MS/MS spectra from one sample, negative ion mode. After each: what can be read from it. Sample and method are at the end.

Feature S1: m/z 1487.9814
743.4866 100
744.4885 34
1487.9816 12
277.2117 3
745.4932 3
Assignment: Composition C80H145O20P2-; not identified further. This ion alone may not settle the call. Much of the strong signal is not assigned to this ion. Eluted at 3.7 min. CE 20.

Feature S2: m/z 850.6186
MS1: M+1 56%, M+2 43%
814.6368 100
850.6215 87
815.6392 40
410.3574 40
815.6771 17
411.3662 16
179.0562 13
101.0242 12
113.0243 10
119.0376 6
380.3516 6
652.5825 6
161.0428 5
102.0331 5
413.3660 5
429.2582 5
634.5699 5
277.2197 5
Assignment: Likely formula C46H89NO10 ([M+Cl]-, ion C46H89ClNO10-). Eluted at 4.8 min. CE 20.
Fragment ions: m/z 850.6215 C46H89ClNO10- precursor | m/z 814.6368 C46H88NO10- loss of HCl | m/z 634.5699 C41H77ClNO- | m/z 413.3660 C25H49O4- | m/z 411.3662 C29H47O- | m/z 410.3574 C26H49ClN- | m/z 380.3516 C24H46NO2- | m/z 277.2197 C18H29O2- | m/z 179.0562 C6H11O6- | m/z 113.0243 C5H5O3- | m/z 101.0242 C4H5O3-

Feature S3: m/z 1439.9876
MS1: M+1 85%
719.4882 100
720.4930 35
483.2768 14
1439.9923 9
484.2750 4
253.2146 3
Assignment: Composition C76H145O20P2-; not identified further. This ion alone may not settle the call. Much of the strong signal is not assigned to this ion. Eluted at 3.9 min. CE 20.

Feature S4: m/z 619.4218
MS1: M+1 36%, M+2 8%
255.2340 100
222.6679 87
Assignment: Composition C36H59O8-; not identified further. A better scan would help confirm this. Eluted at 3.2 min. CE 20.
Fragment ions: m/z 255.2340 C16H31O2-

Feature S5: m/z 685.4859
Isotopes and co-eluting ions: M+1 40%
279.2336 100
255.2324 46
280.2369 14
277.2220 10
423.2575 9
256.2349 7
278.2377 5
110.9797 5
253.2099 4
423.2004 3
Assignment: Tentatively CCCCCCCC=CCCCCCCCC(=O)OCC(COP(=O)(O)OC)OC(=O)CCCCCCCC=CCCCCCCC or a related isomer (C38H71O8P, [M-H]-). Likely class: Glycerophospholipids. Eluted at 4.1 min. CE 20.
Possible structures for C38H71O8P [M-H]- (probability): 0.13 CCCCCC=CCC=CCCCCCCCC(=O)OCC(COP(=O)(O)OC)OC(=O)CCCCCCCCCCCCCCC (in silico) | 0.11 CCCCCCC=CCCCCCCCC(=O)OCC(COP(=O)(O)OC)OC(=O)CCCCCCCC=CCCCCCCCC | 0.04 CCCCCCCC=CCCCCCCCC(=O)OCC(COP(=O)(O)OC)OC(=O)CCCCCCCC=CCCCCCCC | 0.72 something else
Fragment ions: m/z 279.2336 C18H31O2- | m/z 255.2324 C16H31O2-

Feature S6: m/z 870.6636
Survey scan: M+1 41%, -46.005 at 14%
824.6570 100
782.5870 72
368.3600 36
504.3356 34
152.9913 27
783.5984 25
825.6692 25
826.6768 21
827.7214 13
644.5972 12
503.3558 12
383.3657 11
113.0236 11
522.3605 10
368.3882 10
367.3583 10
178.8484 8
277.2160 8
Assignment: Composition C49H92NO11-; not identified further. A better scan would help confirm this. Eluted at 5.4 min. CE 20.
Fragment ions: m/z 826.6768 C48H92NO9- loss of CO2 | m/z 824.6570 C48H90NO9- loss of CH2O2 | m/z 783.5984 C45H83O10- loss of C4H9NO | m/z 782.5870 C48H80NO7- loss of CH12O4 | m/z 644.5972 C42H78NO3- | m/z 522.3605 C26H52NO9- | m/z 503.3558 C27H51O8- | m/z 383.3657 C28H47- | m/z 368.3882 C24H50NO- | m/z 367.3583 C24H47O2- | m/z 277.2160 C18H29O2- | m/z 113.0236 C5H5O3-

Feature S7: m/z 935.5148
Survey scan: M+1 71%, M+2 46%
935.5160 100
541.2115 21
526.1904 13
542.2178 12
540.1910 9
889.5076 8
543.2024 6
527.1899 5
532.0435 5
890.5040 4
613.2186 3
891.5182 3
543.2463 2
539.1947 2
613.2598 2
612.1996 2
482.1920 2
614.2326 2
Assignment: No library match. Formula: undetermined. Mass differences fit CO2 to 891.5182, CH2O2 to 889.5076. Eluted at 5.0 min. CE 20.

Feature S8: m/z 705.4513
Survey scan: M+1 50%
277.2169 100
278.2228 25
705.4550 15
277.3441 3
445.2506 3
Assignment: Likely CCC=CCC=CCC=CCCCCCCCC(=O)OCC(COP(=O)(O)OC)OC(=O)CCCCCCCC=CCC=CCC=CCC or a close isomer (C40H67O8P, [M-H]-). Likely class: Glycerophospholipids. Eluted at 3.5 min. CE 20.
Possible structures for C40H67O8P [M-H]- (probability): 0.74 CCC=CCC=CCC=CCCCCCCCC(=O)OCC(COP(=O)(O)OC)OC(=O)CCCCCCCC=CCC=CCC=CCC | 0.04 CCC=CCC=CCC=CCC=CCCCCCCC(=O)OC(COC(=O)CCCCCCCC=CCC=CCCC)COP(=O)(O)OC | 0.22 something else
Fragment ions: m/z 705.4550 C40H66O8P- precursor | m/z 277.2169 C18H29O2-

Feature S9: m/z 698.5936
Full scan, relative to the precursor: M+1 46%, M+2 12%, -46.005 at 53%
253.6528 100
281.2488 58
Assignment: Best ion formula, uncertain: C41H80NO7-. A better scan would help confirm this. Much of the strong signal is not assigned to this ion. Eluted at 5.2 min. CE 20.

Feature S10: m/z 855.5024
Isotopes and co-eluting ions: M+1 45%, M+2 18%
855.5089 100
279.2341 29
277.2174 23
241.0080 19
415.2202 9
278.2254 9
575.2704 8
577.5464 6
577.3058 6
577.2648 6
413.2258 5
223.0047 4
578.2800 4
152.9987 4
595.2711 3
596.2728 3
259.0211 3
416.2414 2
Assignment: Likely the lipid PI 36:5 (C45H77O13P, [M-H]-). Eluted at 3.4 min. CE 20.
Fragment ions: m/z 855.5089 C45H76O13P- precursor | m/z 577.3058 C31H45O10- | m/z 279.2341 C18H31O2- | m/z 277.2174 C18H29O2-

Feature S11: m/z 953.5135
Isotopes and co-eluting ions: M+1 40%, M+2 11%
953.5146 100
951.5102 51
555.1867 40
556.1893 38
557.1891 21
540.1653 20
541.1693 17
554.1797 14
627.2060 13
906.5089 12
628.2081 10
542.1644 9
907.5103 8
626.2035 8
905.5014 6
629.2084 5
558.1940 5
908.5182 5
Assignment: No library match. Formula: undetermined. Mass differences fit CH2O2 to 907.5103, CH4S to 905.5014. Eluted at 4.5 min. CE 20.

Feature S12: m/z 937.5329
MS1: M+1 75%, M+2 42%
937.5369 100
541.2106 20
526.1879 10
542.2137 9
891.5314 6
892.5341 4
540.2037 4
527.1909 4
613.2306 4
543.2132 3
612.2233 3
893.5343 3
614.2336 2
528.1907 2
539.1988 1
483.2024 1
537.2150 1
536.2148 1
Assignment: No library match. Formula: undetermined. Mass differences fit CO2 to 893.5343, CH2O2 to 891.5314. Eluted at 5.2 min. CE 20.

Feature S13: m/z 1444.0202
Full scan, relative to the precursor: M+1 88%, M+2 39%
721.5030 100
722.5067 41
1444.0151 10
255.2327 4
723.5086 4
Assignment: Composition C76H149O20P2-; not identified further. This ion alone may not settle the call. Much of the strong signal is not assigned to this ion. Eluted at 4.0 min. CE 20.

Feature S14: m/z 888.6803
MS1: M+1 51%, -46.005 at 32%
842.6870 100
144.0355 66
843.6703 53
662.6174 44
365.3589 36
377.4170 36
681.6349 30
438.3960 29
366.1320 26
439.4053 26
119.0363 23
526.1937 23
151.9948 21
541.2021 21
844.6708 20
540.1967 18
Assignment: Best ion formula, uncertain: C49H94NO12-. Eluted at 5.3 min. CE 20.

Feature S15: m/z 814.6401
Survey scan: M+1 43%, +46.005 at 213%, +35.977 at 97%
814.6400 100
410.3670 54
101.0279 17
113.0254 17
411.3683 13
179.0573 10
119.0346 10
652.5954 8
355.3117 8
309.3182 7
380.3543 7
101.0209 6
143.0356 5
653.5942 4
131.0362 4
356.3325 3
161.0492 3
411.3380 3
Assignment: Tentatively the lipid HexCer 40:1;O4 (C46H89NO10, [M-H]-). Eluted at 4.8 min. CE 20.
Fragment ions: m/z 814.6400 C46H88NO10- precursor | m/z 410.3670 C25H48NO3- | m/z 380.3543 C24H46NO2- | m/z 356.3325 C25H42N- | m/z 309.3182 C21H41O- | m/z 179.0573 C6H11O6- | m/z 143.0356 C6H7O4- | m/z 131.0362 C5H7O4- | m/z 119.0346 C4H7O4- | m/z 113.0254 C5H5O3-

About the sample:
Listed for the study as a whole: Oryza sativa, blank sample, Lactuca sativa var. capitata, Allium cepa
Acquired on: Waters Xevo G2 Q-Tof
Sample metadata: organism: Momordica charantia var. pavel; cultivar: Shimasanngo; tissue: leaf, stem; growth med: soil (promix and vermiculite)
Data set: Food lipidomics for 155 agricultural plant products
